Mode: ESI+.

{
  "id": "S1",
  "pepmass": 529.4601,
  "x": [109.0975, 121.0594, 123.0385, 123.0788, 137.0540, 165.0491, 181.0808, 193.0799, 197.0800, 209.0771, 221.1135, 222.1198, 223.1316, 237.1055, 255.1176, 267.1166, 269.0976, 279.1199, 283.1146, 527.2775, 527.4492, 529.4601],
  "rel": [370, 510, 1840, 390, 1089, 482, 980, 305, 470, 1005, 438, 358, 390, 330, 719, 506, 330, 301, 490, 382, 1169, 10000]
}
Ion formula probably C33H62NaO3+. This ion alone may not settle the call. It comes off at 12.0 min.

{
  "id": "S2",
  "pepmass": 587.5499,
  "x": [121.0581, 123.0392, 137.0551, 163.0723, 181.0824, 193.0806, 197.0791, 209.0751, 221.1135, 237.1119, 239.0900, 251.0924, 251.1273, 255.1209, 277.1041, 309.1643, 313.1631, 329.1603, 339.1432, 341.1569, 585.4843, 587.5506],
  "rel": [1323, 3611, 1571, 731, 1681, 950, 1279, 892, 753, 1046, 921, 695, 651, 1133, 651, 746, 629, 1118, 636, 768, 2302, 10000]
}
Ion formula probably C36H72N2NaO2+. This ion alone may not settle the call. It comes off at 12.0 min.

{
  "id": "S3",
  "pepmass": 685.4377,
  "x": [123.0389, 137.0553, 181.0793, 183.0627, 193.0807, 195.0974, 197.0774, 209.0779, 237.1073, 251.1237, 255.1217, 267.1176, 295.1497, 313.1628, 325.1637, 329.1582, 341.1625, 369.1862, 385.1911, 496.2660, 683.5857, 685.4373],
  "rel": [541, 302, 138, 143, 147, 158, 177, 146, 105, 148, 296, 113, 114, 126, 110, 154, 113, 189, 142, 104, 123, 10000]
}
Ion formula probably C42H63NaO4P+. This ion alone may not settle the call. It comes off at 13.7 min.

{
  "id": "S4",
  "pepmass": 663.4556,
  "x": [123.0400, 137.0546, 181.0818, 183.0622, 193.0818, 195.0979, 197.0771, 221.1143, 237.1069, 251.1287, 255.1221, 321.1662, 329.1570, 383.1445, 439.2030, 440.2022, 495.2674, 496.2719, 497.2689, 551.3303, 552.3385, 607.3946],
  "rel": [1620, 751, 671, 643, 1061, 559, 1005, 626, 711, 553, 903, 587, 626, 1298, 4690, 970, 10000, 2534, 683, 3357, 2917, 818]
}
Tentatively Tris(2,4-di-tert-butylphenyl)phosphate, CC(C)(C)c1ccc(OP(=O)(Oc2ccc(C(C)(C)C)cc2C(C)(C)C)Oc2ccc(C(C)(C)C)cc2C(C)(C)C)c(C(C)(C)C)c1 or a related isomer (C42H63O4P, [M+H]+). This scan alone may not settle the call. It comes off at 13.7 min.
Peak formulas, by exact mass: 607.3946 C38H56O4P+ | 551.3303 C34H48O4P+ | 495.2674 C30H40O4P+ | 439.2030 C26H32O4P+
Ranked candidates for C42H63O4P [M+H]+: 23% Tris(2,4-di-tert-butylphenyl)phosphate, CC(C)(C)c1ccc(OP(=O)(Oc2ccc(C(C)(C)C)cc2C(C)(C)C)Oc2ccc(C(C)(C)C)cc2C(C)(C)C)c(C(C)(C)C)c1 | 3% tris(2,5-ditert-butylphenyl) phosphate, CC(C)(C)c1ccc(C(C)(C)C)c(OP(=O)(Oc2cc(C(C)(C)C)ccc2C(C)(C)C)Oc2cc(C(C)(C)C)ccc2C(C)(C)C)c1 | 3% tris(2,3-ditert-butylphenyl) phosphate, CC(C)(C)c1cccc(OP(=O)(Oc2cccc(C(C)(C)C)c2C(C)(C)C)Oc2cccc(C(C)(C)C)c2C(C)(C)C)c1C(C)(C)C | 71% not listed

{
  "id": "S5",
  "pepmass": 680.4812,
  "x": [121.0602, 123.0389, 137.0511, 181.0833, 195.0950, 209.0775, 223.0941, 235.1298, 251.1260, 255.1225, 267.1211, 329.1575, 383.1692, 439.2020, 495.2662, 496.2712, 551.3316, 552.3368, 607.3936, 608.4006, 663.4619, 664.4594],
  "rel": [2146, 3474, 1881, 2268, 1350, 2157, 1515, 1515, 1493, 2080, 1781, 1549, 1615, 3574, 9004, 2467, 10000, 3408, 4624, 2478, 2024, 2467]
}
Likely Tris(2,4-di-tert-butylphenyl)phosphate, CC(C)(C)c1ccc(OP(=O)(Oc2ccc(C(C)(C)C)cc2C(C)(C)C)Oc2ccc(C(C)(C)C)cc2C(C)(C)C)c(C(C)(C)C)c1 (C42H63O4P, [M+NH4]+). Likely class: Organic phosphoric acids and derivatives. This scan alone may not settle the call. It comes off at 13.7 min.
Peak formulas, by exact mass: 607.3936 C38H56O4P+ | 551.3316 C34H48O4P+ | 495.2662 C30H40O4P+ | 439.2020 C26H32O4P+
Ranked candidates for C42H63O4P [M+NH4]+: 75% Tris(2,4-di-tert-butylphenyl)phosphate, CC(C)(C)c1ccc(OP(=O)(Oc2ccc(C(C)(C)C)cc2C(C)(C)C)Oc2ccc(C(C)(C)C)cc2C(C)(C)C)c(C(C)(C)C)c1 | 25% not listed

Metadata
Species: Homo sapiens
MS platform: maXis
Study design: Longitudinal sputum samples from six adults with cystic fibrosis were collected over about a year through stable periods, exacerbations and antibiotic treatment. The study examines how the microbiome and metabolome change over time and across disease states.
Sample: extract: ethyl acetate and methanol; clinical group: cystic fibrosis; method: Bruker maXis Impact II, C18 reversed-phase LC-MS/MS; material: sputum
Data set: Longitudinal CF Sputum Samples
Tags: Cystic Fibrosis
